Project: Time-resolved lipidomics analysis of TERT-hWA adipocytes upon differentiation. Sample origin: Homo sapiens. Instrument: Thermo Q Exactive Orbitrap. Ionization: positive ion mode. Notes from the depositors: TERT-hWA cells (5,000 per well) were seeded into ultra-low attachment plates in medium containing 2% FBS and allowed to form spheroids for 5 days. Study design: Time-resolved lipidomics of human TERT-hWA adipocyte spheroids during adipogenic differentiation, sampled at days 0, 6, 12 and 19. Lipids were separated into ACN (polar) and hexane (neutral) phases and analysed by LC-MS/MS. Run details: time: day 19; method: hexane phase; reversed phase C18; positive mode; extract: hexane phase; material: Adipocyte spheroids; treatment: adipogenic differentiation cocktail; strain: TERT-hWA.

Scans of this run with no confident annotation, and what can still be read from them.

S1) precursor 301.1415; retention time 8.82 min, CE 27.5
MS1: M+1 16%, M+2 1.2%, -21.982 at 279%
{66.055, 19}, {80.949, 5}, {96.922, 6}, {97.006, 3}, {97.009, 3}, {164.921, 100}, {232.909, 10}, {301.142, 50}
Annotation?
Composition C16H22NaO4+; not identified further. This ion alone may not settle the call. Much of the strong signal is not assigned to this ion.

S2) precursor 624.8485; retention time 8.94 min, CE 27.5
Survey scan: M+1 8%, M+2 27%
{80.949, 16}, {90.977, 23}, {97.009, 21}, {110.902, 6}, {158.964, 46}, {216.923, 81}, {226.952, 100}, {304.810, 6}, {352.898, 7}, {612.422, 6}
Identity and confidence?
Reads as inorganic or metal-containing ion. (p = 0.80)

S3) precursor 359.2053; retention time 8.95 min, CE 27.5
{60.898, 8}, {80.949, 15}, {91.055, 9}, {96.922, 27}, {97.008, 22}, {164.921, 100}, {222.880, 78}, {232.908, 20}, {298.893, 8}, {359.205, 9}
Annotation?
Ion formula probably C21H28NO4+. The selected precursor is its M+1 isotope peak. The spectrum may be mixed.

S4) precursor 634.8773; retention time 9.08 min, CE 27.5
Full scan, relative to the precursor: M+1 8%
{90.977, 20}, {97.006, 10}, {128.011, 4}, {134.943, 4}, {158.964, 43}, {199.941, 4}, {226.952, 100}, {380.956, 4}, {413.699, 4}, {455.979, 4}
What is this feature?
Reads as inorganic or metal-containing ion. (p = 0.80)

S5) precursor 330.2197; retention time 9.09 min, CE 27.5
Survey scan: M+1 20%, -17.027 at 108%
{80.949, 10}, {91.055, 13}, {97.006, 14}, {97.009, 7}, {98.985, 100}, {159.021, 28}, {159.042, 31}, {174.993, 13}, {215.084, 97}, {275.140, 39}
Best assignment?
Fragments with one fitting formula: 91.055 C7H7+. Formula: undetermined. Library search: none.

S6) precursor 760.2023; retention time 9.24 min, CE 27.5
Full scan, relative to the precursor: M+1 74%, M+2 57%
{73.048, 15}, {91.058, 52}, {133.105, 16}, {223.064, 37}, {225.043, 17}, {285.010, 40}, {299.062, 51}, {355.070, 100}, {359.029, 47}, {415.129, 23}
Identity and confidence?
Reads as siloxane background ion. (p = 0.95)

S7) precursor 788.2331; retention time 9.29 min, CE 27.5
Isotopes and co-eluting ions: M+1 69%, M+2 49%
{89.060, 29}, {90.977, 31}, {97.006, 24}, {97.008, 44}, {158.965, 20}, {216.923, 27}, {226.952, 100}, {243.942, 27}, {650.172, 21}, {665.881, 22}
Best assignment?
Fragments with one fitting formula: 89.060 C4H9O2+. Formula: undetermined. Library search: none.

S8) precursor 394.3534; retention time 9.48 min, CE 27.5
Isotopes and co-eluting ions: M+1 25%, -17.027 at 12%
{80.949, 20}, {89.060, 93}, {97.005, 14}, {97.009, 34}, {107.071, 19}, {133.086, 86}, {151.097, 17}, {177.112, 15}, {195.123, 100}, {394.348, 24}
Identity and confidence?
Ion C21H48NO5+, likely [M+NH4]+ of C21H44O5; structure open. (p = 0.90).
Ranked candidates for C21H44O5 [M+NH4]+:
23% 2-[2-[2-(2-tridecoxyethoxy)ethoxy]ethoxy]ethanol, CCCCCCCCCCCCCOCCOCCOCCOCCO
4% CCCCCCCCCCCC(C)OCCOCCOCCOCCO (in silico)
73% not listed

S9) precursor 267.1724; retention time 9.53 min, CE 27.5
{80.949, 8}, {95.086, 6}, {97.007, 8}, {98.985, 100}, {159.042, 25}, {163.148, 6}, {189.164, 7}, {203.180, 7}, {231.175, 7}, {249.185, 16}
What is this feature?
[M+H]+ of C12H27O4P; a weak lead is Tributyl phosphate, CCCCOP(=O)(OCCCC)OCCCC or something close to it. (p = 0.70) The spectrum may be mixed.
Ranked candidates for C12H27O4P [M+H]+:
37% Tributyl phosphate, CCCCOP(=O)(OCCCC)OCCCC
4% Triisobutyl phosphate, CC(C)COP(=O)(OCC(C)C)OCC(C)C
59% not listed

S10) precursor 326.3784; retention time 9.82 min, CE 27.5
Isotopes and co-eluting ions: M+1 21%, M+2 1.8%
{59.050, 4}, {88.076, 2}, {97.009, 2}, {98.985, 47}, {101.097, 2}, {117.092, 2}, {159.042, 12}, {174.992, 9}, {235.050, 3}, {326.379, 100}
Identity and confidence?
Ion formula probably C22H48N+. The call may need more than this one scan.

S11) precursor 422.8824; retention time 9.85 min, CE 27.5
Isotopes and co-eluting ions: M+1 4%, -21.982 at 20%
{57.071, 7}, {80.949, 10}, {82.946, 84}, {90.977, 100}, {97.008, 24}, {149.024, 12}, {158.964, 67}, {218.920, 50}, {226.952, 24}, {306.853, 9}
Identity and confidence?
Reads as inorganic or metal-containing ion. (p = 0.80)

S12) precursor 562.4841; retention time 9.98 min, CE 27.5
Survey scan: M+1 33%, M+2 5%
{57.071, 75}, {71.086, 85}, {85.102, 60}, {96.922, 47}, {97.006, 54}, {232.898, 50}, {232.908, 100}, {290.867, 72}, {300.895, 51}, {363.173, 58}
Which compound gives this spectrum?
Fragments with one fitting formula: 85.102 C6H13+, 71.086 C5H11+. Formula: undetermined. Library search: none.

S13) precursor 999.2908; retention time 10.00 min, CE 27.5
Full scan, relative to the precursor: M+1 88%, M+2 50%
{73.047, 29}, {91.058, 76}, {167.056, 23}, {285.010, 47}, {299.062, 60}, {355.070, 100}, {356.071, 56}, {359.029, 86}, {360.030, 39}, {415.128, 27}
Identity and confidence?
Reads as siloxane background ion. (p = 0.95)

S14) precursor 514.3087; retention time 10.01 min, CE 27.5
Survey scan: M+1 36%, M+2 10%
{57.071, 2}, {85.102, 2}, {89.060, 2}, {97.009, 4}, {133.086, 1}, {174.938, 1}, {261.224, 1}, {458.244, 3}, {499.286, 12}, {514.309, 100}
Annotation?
Fragments with one fitting formula: 89.060 C4H9O2+, 85.102 C6H13+, 57.071 C4H9+. Formula: undetermined. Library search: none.

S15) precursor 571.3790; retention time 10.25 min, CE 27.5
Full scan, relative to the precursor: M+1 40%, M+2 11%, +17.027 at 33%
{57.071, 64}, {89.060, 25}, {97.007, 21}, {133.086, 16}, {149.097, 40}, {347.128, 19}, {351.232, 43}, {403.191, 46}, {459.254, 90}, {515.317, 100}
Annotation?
Neutral losses: C4H8 to 515.317. Fragments with one fitting formula: 149.097 C10H13O+, 89.060 C4H9O2+, 57.071 C4H9+. Formula: undetermined. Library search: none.
